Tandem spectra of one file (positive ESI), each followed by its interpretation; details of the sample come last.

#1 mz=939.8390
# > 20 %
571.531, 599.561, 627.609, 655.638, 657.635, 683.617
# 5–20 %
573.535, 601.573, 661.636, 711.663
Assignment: Ion formula probably C59H112NaO6+. This scan alone may not settle the call. tR 29.6 min.

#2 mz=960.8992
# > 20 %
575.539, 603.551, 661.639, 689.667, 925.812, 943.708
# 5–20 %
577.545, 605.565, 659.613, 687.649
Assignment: Ion formula probably C61H118NO6+. This scan alone may not settle the call. tR 29.6 min.

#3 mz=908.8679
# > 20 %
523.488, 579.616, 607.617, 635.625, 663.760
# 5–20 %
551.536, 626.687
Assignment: The ion is C57H114NO6+. tR 29.7 min.

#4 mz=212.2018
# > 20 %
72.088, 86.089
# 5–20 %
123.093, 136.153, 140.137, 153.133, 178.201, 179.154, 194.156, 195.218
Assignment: Ion formula probably C13H26NO+. Much of the strong signal is not assigned to this ion. tR 29.7 min.

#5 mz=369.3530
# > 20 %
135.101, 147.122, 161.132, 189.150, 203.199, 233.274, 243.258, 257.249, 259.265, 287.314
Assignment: The ion is C27H45+. This scan alone may not settle the call. Much of the strong signal is not assigned to this ion. tR 29.7 min.

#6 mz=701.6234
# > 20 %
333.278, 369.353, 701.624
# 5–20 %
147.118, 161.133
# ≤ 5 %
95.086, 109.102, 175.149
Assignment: A weak lead: CE 20:1, C47H82O2, [M+Na]+. (p = 0.58). tR 29.7 min.
Assigned peaks: m/z 701.624 precursor; m/z 369.353 C27H45+; m/z 333.278 C20H38NaO2+; m/z 175.149 C13H19+; m/z 161.133 C12H17+; m/z 147.118 C11H15+; m/z 109.102 C8H13+; m/z 95.086 C7H11+

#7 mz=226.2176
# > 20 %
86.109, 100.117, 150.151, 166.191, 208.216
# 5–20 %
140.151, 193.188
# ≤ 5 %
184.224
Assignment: Ion formula probably C14H28NO+. Much of the strong signal is not assigned to this ion. tR 29.8 min.

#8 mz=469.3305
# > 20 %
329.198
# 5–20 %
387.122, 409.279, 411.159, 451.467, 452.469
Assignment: Ion formula probably C28H46NaO4+. This scan alone may not settle the call. Much of the strong signal is not assigned to this ion. tR 29.8 min.

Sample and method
Source: Homo sapiens
Mass spectrometer: LTQ Orbitrap Velos
Run details: material: cells; treatment: viral protein orf7a plasmid; time: 48 h; strain: HEK293T
Title: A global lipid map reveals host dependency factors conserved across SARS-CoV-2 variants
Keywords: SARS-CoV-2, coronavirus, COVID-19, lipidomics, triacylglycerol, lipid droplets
